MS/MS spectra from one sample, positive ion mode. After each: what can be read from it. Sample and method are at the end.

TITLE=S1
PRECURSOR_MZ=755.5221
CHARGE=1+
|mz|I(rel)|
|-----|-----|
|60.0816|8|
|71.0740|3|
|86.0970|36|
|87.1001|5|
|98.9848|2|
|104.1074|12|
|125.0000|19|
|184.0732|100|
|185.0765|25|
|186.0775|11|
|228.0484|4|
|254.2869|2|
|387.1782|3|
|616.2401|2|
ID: Fragments with one fitting formula: 104.1074 C5H14NO+, 86.0970 C5H12N+. Observed at 1132 s.

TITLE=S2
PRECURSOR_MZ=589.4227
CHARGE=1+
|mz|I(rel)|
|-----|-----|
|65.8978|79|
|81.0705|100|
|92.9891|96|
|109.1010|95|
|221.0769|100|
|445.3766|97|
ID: Tentatively the lipid PA 29:0 (C32H63O8P, [M+H-H2O]+). Confidence 0.63. Observed at 1133 s.
Assigned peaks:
- m/z 81.0705 C6H9+
- m/z 109.1010 C8H13+

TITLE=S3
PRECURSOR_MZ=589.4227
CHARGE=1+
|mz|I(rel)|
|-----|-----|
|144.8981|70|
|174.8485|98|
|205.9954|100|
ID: Ion formula probably C32H62O7P+. A better scan would help confirm this. Observed at 1132 s.

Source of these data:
Source: Homo sapiens
Instrument: Q Exactive Plus
Extract: MTBE/methanol
Material: blood plasma
Clinical group: lean, no diabetes
Data set: Epilipidomics platform for holistic profiling of oxidized complex lipids in blood plasma of obese individuals
